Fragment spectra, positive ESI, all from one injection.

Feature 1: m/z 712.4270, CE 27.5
55.0552 23 C4H7+
67.0551 48 C5H7+
79.0550 58 C6H7+
81.0706 53 C6H9+
91.0549 31 C7H7+
93.0705 65 C7H9+
95.0861 29 C7H11+
105.0704 21 C8H9+
107.0860 28 C8H11+
121.1016 29 C9H13+
135.1171 27 C10H15+
145.1013 21 C11H13+
163.1119 23 C11H15O+
215.1798 22 C16H23+
233.1904 20 C16H25O+
283.1542 100 C15H23O5+
307.2270 98 C19H31O3+
515.3370 63 C31H47O6+
Call: C37H62NO12+; most likely C37H58O12 as [M+NH4]+. No structure assigned. Estimated probability 0.85.

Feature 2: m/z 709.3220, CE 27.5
67.0552 4
79.0549 5 C6H7+
81.0707 5 C6H9+
91.0547 3
93.0705 5 C7H9+
95.0861 4
105.0704 2
107.0862 2
119.0860 3
121.0289 3
121.1016 2
153.0184 3
287.0552 100 C15H11O6+
288.0580 2
Call: Tentative composition C39H49O12+. Estimated probability 0.83.

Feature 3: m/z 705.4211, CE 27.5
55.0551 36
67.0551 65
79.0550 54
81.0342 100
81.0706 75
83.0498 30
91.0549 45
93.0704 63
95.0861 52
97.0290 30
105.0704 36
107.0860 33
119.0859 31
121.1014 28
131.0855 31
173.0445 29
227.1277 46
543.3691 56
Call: Neutral losses: C6H10O5 to 543.3691. Small ions: 131.0855 C10H11+, 121.1014 C9H13+, 119.0859 C9H11+, 107.0860 C8H11+, 105.0704 C8H9+, 97.0290 C5H5O2+, 95.0861 C7H11+, 93.0704 C7H9+, 91.0549 C7H7+, 83.0498 C5H7O+, 81.0342 C5H5O+. Often a marker: 91.0549 (benzyl or tropylium); isomers are possible. No confident formula. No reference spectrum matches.

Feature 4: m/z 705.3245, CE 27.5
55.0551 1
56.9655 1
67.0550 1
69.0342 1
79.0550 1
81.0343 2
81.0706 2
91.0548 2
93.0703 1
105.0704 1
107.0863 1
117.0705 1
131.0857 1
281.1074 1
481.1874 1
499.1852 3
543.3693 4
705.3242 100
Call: Small ions: 131.0857 C10H11+, 117.0705 C9H9+, 107.0863 C8H11+, 105.0704 C8H9+, 93.0703 C7H9+, 91.0548 C7H7+, 81.0706 C6H9+. Often a marker: 91.0548 (benzyl or tropylium); isomers are possible. No confident formula. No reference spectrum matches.

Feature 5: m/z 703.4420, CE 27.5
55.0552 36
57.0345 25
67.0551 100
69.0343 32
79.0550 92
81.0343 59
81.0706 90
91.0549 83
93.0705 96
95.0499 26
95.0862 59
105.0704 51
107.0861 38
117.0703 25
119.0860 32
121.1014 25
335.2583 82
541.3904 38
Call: Neutral losses: C6H10O5 to 541.3904. Small ions: 121.1014 C9H13+, 119.0860 C9H11+, 117.0703 C9H9+, 107.0861 C8H11+, 105.0704 C8H9+, 95.0862 C7H11+, 95.0499 C6H7O+, 93.0705 C7H9+, 91.0549 C7H7+. Often a marker: 91.0549 (benzyl or tropylium); isomers are possible. No confident formula. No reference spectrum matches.

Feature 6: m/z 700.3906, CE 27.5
55.0552 21 C4H7+
67.0551 47 C5H7+
70.0108 15
79.0550 54 C6H7+
81.0706 40 C6H9+
91.0549 43 C7H7+
93.0705 51 C7H9+
95.0497 27 C6H7O+
95.0862 19 C7H11+
105.0703 34 C8H9+
147.1168 20 C11H15+
171.1169 19 C13H15+
207.1384 22 C13H19O2+
223.1329 36 C13H19O3+
281.1749 40 C16H25O4+
297.1703 41 C16H25O5+
435.2735 15
503.3001 100
Call: C35H58NO13+; most likely C35H54O13 as [M+NH4]+. No structure assigned. Estimated probability 0.78.

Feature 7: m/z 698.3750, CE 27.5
55.0552 33 C4H7+
67.0551 39 C5H7+
79.0550 56 C6H7+
81.0707 32 C6H9+
91.0549 55 C7H7+
93.0706 30 C7H9+
95.0497 23 C6H7O+
97.1018 21 C7H13+
105.0705 30 C8H9+
117.0704 44 C9H9+
129.0701 28 C10H9+
131.0861 25 C10H11+
145.1015 20 C11H13+
155.0860 23 C12H11+
283.1538 31
391.2267 41
483.2749 75
501.2852 100 C29H41O7+
Call: Tentative composition C35H56NO13+. Estimated probability 0.83.

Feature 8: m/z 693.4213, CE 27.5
67.0551 55 C5H7+
79.0549 36 C6H7+
81.0342 14 C5H5O+
81.0706 42 C6H9+
83.0497 14 C5H7O+
91.0549 100 C7H7+
93.0704 38 C7H9+
95.0861 27 C7H11+
105.0703 36 C8H9+
107.0861 18 C8H11+
119.0861 16 C9H11+
131.0858 14 C10H11+
133.1013 39 C10H13+
161.0954 14
179.1066 14 C11H15O2+
253.1436 68 C14H21O4+
335.2581 37
513.3585 54 C32H49O5+
Call: Tentative composition C38H61O11+. Estimated probability 0.81.

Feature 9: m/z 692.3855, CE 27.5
67.0551 33 C5H7+
79.0550 38 C6H7+
81.0342 98 C5H5O+
81.0706 42 C6H9+
83.0499 26 C5H7O+
83.0863 33 C6H11+
85.0291 36 C4H5O2+
91.0549 47 C7H7+
95.0498 42 C6H7O+
105.0705 37 C8H9+
119.0859 27 C9H11+
193.1227 70 C12H17O2+
211.1331 100 C12H19O3+
267.1593 38 C15H23O4+
285.1699 81 C15H25O5+
459.2747 29
477.2854 35
495.2960 66 C27H43O8+
Call: Tentatively the lipid MGDG 24:4;O4 (C33H54O14, [M+NH4]+). Estimated probability 0.56.

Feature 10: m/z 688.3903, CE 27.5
67.0551 49 C5H7+
79.0550 71 C6H7+
81.0343 54 C5H5O+
81.0706 50 C6H9+
91.0549 61 C7H7+
93.0705 63 C7H9+
95.0498 32 C6H7O+
95.0862 27 C7H11+
105.0704 46 C8H9+
119.0859 32 C9H11+
147.1170 40 C11H15+
193.1224 27 C12H17O2+
207.1383 28 C13H19O2+
211.1331 28 C12H19O3+
281.1750 100 C16H25O4+
285.1698 30 C15H25O5+
473.2903 81
491.3004 85 C28H43O7+
Call: C34H58NO13+; most likely C34H54O13 as [M+NH4]+. No structure assigned. Estimated probability 0.88.

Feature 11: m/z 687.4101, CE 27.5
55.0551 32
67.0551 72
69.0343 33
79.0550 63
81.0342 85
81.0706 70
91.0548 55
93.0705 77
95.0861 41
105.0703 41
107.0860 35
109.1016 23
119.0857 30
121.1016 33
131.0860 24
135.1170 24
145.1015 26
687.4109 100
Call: Small ions: 145.1015 C11H13+, 135.1170 C10H15+, 131.0860 C10H11+, 121.1016 C9H13+, 119.0857 C9H11+, 109.1016 C8H13+, 107.0860 C8H11+, 105.0703 C8H9+, 95.0861 C7H11+, 93.0705 C7H9+, 91.0548 C7H7+. Often a marker: 91.0548 (benzyl or tropylium); isomers are possible. No confident formula. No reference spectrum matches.

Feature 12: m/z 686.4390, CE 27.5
60.0817 7 C3H10N+
71.0738 4
86.0971 33 C5H12N+
98.9846 4
104.1073 3
125.0001 24 C2H6O4P+
184.0735 100 C5H15NO4P+
686.4371 8 C36H65NO9P+ (precursor)
Call: Tentative composition C36H65NO9P+. Estimated probability 0.63.

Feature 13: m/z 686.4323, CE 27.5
57.0708 33 C4H9+
61.0293 12 C2H5O2+
67.0551 13 C5H7+
69.0708 8 C5H9+
71.0863 25 C5H11+
81.0706 18 C6H9+
83.0862 11 C6H11+
85.0291 14 C4H5O2+
85.1019 16 C6H13+
91.0395 13 C3H7O3+
95.0862 27 C7H11+
97.1016 10 C7H13+
109.1018 10 C8H13+
145.0495 8 C6H9O4+
163.0602 8 C6H11O5+
253.2525 21 C17H33O+
327.2896 100 C20H39O3+
345.3004 27 C20H41O4+
Call: Tentative composition C32H64NO14+.

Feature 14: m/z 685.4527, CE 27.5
55.0551 35 C4H7+
57.0708 55 C4H9+
67.0550 44 C5H7+
71.0864 39 C5H11+
79.0549 31 C6H7+
81.0342 100 C5H5O+
81.0707 51 C6H9+
83.0498 50 C5H7O+
83.0862 50 C6H11+
91.0546 30 C7H7+
93.0704 26 C7H9+
95.0861 45 C7H11+
193.1226 46 C12H17O2+
211.1329 81 C12H19O3+
279.1591 41 C16H23O4+
313.2740 99 C19H37O3+
523.3997 86 C31H55O6+
575.3561 31
Call: Tentative composition C37H65O11+. Estimated probability 0.63.

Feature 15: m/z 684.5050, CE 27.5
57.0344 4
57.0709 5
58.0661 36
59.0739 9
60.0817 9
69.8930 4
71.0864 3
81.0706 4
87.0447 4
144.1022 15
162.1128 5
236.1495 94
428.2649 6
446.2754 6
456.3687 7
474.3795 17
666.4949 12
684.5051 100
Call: Neutral losses: H2O to 666.4949. Small ions: 162.1128 C7H16NO3+, 144.1022 C7H14NO2+. No confident formula. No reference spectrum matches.

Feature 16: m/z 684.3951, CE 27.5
55.0552 10 C4H7+
67.0551 30 C5H7+
79.0550 49 C6H7+
81.0706 29 C6H9+
83.0498 9 C5H7O+
91.0549 42 C7H7+
93.0705 48 C7H9+
95.0499 13 C6H7O+
95.0861 16 C7H11+
105.0704 29 C8H9+
107.0860 11 C8H11+
119.0860 18 C9H11+
129.0701 12 C10H9+
147.1170 32 C11H15+
171.1171 21 C13H15+
207.1385 22 C13H19O2+
281.1750 49 C16H25O4+
487.3061 100 C29H43O6+
Call: C35H58NO12+; most likely C35H54O12 as [M+NH4]+. No structure assigned. Estimated probability 0.76.

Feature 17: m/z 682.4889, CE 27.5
57.0345 4 C3H5O+
57.0708 4 C4H9+
58.0661 29 C3H8N+
59.0739 9
60.0817 7 C3H10N+
67.0548 3
71.0865 3
81.0703 2
85.0288 2
87.0447 3
144.1021 14 C7H14NO2+
162.1128 5 C7H16NO3+
236.1494 80 C10H22NO5+
426.2489 5 C22H36NO7+
444.2586 7
456.3681 6
474.3795 11 C26H52NO6+
682.4892 100 C38H68NO9+ (precursor)
Call: Tentative composition C38H68NO9+.

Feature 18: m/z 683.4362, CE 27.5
57.0708 50 C4H9+
67.0551 35 C5H7+
71.0863 33 C5H11+
81.0342 100 C5H5O+
81.0706 39 C6H9+
83.0499 31 C5H7O+
93.0705 31 C7H9+
95.0861 38 C7H11+
97.0290 34 C5H5O2+
109.0288 38 C6H5O2+
111.0445 43 C6H7O2+
127.0393 33 C6H7O3+
153.1274 34 C10H17O+
163.1119 30 C11H15O+
181.1225 31 C11H17O2+
191.1069 30 C12H15O2+
227.1279 62 C12H19O4+
313.2738 86 C19H37O3+
Call: Tentative composition C37H63O11+. Estimated probability 0.78.

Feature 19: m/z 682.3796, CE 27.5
55.0552 6 C4H7+
61.0294 8 C2H5O2+
67.0551 6 C5H7+
79.0550 5 C6H7+
81.0707 5 C6H9+
85.0292 5 C4H5O2+
91.0549 4 C7H7+
97.0290 4 C5H5O2+
108.0813 4 C7H10N+
138.0915 11 C8H12NO+
276.1959 5 C17H26NO2+
290.1755 6 C17H24NO3+
428.2801 16 C26H38NO4+
502.3168 10 C29H44NO6+
520.3272 100 C29H46NO7+
521.3301 4
544.3276 6 C31H46NO7+
646.3601 5 C35H52NO10+ loss of 2 H2O
Call: Tentative composition C35H56NO12+. Estimated probability 0.78.

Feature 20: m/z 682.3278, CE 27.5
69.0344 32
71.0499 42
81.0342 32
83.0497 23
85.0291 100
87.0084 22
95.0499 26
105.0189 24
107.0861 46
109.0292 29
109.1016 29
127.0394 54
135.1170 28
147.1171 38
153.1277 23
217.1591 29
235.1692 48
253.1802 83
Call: Small ions: 153.1277 C10H17O+, 147.1171 C11H15+, 135.1170 C10H15+, 127.0394 C6H7O3+, 109.1016 C8H13+, 109.0292 C6H5O2+, 107.0861 C8H11+, 105.0189 C3H5O4+, 95.0499 C6H7O+, 87.0084 C3H3O3+, 85.0291 C4H5O2+, 83.0497 C5H7O+, 81.0342 C5H5O+. Tentative formulas, best first: C43H44N3O5+ (score 0.13, explains 90%). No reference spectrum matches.

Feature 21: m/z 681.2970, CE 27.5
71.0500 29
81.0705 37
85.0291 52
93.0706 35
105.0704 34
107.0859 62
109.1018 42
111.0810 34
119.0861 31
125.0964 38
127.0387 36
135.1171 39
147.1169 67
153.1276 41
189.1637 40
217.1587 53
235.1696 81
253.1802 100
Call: Tentative formulas, best first: C30H49O17+ (score 0.89, explains 83%). Top candidate: [M+H]+ of C30H48O17. If C30H49O17+: main product ions: 253.1802 C15H25O3+, 235.1696 C15H23O2+, 217.1587 C15H21O+, 189.1637 C14H21+, 153.1276 C10H17O+, 147.1169 C11H15+, 135.1171 C10H15+, 127.0387 C6H7O3+, 125.0964 C8H13O+, 119.0861 C9H11+, 111.0810 C7H11O+, 109.1018 C8H13+, 107.0859 C8H11+, 105.0704 C8H9+, 93.0706 C7H9+, 85.0291 C4H5O2+, 81.0705 C6H9+, 71.0500 C4H7O+. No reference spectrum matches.

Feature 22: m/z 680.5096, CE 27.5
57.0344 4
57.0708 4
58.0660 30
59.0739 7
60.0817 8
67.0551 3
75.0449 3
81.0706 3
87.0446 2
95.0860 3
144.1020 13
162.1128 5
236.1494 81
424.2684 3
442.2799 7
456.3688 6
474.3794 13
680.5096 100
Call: Small ions: 162.1128 C7H16NO3+, 144.1020 C7H14NO2+. No confident formula. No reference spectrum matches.

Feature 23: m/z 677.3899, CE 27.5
55.0551 32 C4H7+
67.0551 73 C5H7+
69.0344 32 C4H5O+
79.0550 74 C6H7+
81.0342 100 C5H5O+
81.0707 56 C6H9+
83.0499 33 C5H7O+
91.0548 52 C7H7+
93.0706 72 C7H9+
95.0861 42 C7H11+
97.0291 31 C5H5O2+
105.0704 37 C8H9+
107.0861 42 C8H11+
111.0445 35 C6H7O2+
173.0451 31 C7H9O5+
227.1281 42 C12H19O4+
307.2275 36 C19H31O3+
515.3349 40
Call: Tentative composition C37H57O11+. Estimated probability 0.77.

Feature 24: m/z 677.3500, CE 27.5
61.0293 4 C2H5O2+
67.0551 8 C5H7+
73.0292 3 C3H5O2+
79.0550 7 C6H7+
81.0706 8 C6H9+
85.0291 5 C4H5O2+
91.0549 4 C7H7+
93.0705 8 C7H9+
95.0861 5 C7H11+
97.0290 4 C5H5O2+
105.0705 3 C8H9+
107.0861 3 C8H11+
121.1013 3 C9H13+
149.1328 3 C11H17+
261.2222 6 C18H29O+
453.2097 7 C21H34NaO9+
465.2101 8 C22H34NaO9+
677.3506 100 C34H54NaO12+ (precursor)
Call: Tentative composition C34H54NaO12+. Estimated probability 0.63.

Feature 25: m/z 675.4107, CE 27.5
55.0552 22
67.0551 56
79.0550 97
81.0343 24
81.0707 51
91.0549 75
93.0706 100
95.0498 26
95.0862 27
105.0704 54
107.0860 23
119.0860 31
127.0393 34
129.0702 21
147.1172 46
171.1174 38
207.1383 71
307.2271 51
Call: Small ions: 171.1174 C13H15+, 147.1172 C11H15+, 129.0702 C10H9+, 127.0393 C6H7O3+, 119.0860 C9H11+, 107.0860 C8H11+, 105.0704 C8H9+, 95.0862 C7H11+, 95.0498 C6H7O+, 93.0706 C7H9+, 91.0549 C7H7+. Often a marker: 91.0549 (benzyl or tropylium); isomers are possible. No confident formula. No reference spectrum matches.

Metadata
Source given for the study: Nephrolepis auriculata
Instrument: Q Exactive
Data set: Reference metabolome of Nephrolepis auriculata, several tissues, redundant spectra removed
